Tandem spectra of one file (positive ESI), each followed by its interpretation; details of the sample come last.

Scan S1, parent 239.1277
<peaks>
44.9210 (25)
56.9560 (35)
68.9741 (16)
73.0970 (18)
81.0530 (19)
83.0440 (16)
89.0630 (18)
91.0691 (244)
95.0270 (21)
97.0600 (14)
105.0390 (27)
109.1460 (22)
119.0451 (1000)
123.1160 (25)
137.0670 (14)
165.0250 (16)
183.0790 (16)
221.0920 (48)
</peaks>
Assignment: Best ion formula, uncertain: C13H19O4+. This ion alone may not settle the call. Some main peaks are unassigned, so the spectrum may be mixed. tR 828 s.

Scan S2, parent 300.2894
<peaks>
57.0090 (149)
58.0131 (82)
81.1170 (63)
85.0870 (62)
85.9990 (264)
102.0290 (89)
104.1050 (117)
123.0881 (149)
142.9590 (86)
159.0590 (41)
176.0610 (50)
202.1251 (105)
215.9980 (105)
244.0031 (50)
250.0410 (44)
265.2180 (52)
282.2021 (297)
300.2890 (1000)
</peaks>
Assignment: Best ion formula, uncertain: C18H38NO2+. Some main peaks are unassigned, so the spectrum may be mixed. tR 828 s.

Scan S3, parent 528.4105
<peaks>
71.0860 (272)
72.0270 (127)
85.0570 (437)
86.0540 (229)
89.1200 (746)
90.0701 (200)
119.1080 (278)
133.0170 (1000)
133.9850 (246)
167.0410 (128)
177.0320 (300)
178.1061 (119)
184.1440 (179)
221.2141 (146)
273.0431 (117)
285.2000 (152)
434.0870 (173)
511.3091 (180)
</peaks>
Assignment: Composition C26H58NO9+; not identified further. This scan alone may not settle the call. tR 828 s.

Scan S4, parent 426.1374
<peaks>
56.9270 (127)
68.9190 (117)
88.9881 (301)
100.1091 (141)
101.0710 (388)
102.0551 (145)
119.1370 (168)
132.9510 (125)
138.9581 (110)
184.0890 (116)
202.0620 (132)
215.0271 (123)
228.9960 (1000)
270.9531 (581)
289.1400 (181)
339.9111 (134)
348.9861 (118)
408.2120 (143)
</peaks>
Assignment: Not annotated. tR 828 s.

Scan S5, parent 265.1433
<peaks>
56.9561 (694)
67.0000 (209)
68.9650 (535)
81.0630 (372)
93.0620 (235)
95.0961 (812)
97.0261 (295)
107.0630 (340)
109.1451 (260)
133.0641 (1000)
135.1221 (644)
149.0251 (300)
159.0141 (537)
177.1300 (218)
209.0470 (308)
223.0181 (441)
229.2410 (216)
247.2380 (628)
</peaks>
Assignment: Composition C15H21O4+; not identified further. Some main peaks are unassigned, so the spectrum may be mixed. tR 828 s.

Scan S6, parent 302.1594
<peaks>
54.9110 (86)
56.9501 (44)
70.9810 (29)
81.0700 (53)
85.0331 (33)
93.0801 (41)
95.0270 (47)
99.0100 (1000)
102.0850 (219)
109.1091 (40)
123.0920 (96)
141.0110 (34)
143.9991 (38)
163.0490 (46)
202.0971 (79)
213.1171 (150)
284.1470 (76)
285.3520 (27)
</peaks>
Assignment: Best ion formula, uncertain: C14H24NO6+. This scan alone may not settle the call. Some main peaks are unassigned, so the spectrum may be mixed. tR 829 s.

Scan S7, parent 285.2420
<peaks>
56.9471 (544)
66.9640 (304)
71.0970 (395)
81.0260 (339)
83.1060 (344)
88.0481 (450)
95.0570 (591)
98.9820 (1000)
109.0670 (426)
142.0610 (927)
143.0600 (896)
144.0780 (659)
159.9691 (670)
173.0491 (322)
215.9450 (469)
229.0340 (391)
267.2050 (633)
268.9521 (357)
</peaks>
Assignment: Not annotated. tR 829 s.

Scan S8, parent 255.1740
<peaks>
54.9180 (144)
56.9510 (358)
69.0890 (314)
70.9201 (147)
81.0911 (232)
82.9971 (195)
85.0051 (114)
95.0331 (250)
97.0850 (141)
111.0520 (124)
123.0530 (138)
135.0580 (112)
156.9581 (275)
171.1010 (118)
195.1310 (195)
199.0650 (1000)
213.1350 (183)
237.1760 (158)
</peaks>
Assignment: Unassigned. tR 830 s.

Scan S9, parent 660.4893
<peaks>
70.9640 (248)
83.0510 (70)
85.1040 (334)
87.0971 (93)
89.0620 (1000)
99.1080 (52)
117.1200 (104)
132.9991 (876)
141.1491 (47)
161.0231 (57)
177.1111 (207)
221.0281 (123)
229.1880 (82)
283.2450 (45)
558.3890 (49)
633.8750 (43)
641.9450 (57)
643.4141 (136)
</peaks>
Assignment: Best ion formula, uncertain: C32H70NO12+. Some main peaks are unassigned, so the spectrum may be mixed. tR 830 s.

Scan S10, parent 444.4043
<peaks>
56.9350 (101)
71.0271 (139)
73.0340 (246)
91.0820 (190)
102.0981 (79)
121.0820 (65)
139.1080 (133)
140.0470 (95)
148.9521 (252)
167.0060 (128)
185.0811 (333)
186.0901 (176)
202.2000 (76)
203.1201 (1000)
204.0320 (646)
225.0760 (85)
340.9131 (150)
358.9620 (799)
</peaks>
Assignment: Best ion formula, uncertain: C26H54NO4+. This scan alone may not settle the call. Some main peaks are unassigned, so the spectrum may be mixed. tR 830 s.

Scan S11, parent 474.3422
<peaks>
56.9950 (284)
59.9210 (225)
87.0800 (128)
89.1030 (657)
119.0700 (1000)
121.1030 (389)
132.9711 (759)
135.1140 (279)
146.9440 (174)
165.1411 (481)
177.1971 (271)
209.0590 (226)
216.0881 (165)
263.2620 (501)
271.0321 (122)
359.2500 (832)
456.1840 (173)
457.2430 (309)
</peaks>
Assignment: Unassigned. tR 830 s.

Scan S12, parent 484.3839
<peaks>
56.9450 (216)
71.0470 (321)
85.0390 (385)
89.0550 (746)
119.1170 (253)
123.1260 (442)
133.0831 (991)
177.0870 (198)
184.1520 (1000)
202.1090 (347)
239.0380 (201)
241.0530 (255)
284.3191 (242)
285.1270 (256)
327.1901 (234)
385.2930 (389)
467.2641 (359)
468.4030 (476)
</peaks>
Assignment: Composition C24H54NO8+; not identified further. This scan alone may not settle the call. Some main peaks are unassigned, so the spectrum may be mixed. tR 830 s.

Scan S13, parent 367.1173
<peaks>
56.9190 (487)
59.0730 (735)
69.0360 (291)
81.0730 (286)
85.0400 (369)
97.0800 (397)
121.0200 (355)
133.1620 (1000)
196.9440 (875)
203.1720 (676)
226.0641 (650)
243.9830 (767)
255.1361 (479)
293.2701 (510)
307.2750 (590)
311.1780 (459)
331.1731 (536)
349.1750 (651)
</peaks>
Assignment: No confident match or formula. tR 830 s.

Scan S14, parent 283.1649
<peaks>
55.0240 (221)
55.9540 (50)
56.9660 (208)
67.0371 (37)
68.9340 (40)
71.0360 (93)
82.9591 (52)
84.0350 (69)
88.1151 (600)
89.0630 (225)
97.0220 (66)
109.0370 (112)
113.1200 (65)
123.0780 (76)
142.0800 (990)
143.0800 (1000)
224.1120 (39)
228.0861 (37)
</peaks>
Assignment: Best ion formula, uncertain: C14H23N2O4+. This scan alone may not settle the call. Some main peaks are unassigned, so the spectrum may be mixed. tR 830 s.

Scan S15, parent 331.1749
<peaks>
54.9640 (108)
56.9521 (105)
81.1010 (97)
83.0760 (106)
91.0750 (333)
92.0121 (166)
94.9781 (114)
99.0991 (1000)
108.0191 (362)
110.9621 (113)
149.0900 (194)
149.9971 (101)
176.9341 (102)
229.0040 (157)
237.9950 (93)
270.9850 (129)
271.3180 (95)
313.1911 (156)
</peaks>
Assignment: No confident match or formula. tR 831 s.

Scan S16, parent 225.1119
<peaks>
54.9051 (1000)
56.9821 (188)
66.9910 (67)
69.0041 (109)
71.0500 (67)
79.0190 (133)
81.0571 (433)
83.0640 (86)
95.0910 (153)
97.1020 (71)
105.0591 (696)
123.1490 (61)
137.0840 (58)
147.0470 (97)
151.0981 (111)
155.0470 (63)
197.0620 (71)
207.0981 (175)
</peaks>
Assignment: Composition C12H17O4+; not identified further. This scan alone may not settle the call. tR 831 s.

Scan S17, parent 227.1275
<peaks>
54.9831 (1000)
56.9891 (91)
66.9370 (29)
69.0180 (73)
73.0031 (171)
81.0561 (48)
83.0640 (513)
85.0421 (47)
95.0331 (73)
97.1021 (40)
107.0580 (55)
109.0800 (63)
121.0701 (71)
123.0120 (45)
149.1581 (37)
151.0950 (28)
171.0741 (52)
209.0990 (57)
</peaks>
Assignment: Composition C12H19O4+; not identified further. This scan alone may not settle the call. Some main peaks are unassigned, so the spectrum may be mixed. tR 831 s.

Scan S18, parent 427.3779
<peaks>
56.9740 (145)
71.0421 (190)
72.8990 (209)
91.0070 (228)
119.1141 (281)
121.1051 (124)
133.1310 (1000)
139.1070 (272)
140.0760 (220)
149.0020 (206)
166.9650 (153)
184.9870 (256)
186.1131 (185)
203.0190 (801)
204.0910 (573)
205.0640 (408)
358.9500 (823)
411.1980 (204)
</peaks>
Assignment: Composition C26H51O4+; not identified further. This scan alone may not settle the call. Some main peaks are unassigned, so the spectrum may be mixed. tR 831 s.

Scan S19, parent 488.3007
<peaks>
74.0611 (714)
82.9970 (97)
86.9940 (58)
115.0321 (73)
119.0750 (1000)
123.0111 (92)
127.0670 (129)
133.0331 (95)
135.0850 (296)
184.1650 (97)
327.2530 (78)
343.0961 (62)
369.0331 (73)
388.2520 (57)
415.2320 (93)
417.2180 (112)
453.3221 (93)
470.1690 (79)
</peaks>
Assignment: Best ion formula, uncertain: C28H42NO6+. tR 832 s.

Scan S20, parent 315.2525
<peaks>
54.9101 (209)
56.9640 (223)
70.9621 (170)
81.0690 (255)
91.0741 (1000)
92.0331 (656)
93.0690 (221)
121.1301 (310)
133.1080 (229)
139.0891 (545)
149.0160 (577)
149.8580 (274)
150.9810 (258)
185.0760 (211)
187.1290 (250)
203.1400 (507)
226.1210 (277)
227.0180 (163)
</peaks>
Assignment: Best ion formula, uncertain: C18H35O4+. This scan alone may not settle the call. Some main peaks are unassigned, so the spectrum may be mixed. tR 832 s.

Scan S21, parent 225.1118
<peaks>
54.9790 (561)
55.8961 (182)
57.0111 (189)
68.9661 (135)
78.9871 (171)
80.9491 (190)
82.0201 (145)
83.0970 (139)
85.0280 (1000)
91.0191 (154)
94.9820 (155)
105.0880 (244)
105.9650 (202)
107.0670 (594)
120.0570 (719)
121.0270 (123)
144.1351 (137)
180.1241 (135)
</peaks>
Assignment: Best ion formula, uncertain: C12H17O4+. Some main peaks are unassigned, so the spectrum may be mixed. tR 833 s.

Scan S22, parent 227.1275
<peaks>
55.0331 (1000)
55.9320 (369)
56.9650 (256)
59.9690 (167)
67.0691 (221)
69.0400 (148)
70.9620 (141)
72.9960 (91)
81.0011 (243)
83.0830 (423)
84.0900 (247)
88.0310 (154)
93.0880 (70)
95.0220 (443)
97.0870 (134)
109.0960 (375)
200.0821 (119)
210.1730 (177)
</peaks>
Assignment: Composition C12H19O4+; not identified further. This scan alone may not settle the call. Some main peaks are unassigned, so the spectrum may be mixed. tR 833 s.

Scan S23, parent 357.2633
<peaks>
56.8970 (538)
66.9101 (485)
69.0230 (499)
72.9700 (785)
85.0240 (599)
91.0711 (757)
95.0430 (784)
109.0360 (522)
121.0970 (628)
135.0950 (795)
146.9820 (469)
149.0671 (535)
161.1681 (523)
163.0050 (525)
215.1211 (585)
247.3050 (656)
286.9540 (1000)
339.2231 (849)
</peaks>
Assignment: Not annotated. tR 833 s.

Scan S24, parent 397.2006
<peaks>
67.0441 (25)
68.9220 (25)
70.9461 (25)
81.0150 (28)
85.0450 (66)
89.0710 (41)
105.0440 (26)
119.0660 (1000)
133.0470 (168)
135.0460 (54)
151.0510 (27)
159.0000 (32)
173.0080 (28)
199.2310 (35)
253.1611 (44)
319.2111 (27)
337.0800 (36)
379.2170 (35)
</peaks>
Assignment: Composition C24H29O5+; not identified further. This scan alone may not settle the call. Some main peaks are unassigned, so the spectrum may be mixed. tR 834 s.

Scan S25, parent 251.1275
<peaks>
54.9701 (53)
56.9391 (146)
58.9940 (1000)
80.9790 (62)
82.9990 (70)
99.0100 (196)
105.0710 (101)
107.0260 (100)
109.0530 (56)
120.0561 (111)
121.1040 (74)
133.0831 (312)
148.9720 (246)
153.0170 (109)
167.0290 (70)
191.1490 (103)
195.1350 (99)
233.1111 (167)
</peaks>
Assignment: Best ion formula, uncertain: C14H19O4+. This scan alone may not settle the call. Some main peaks are unassigned, so the spectrum may be mixed. tR 834 s.

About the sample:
Organism: Homo sapiens
Mass spectrometer: Orbitrap Eclipse
Run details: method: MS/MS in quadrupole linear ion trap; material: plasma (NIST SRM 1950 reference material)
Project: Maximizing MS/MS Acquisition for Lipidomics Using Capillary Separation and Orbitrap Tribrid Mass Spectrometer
Tags: lipidomics, nanoLC, tribrid instrument
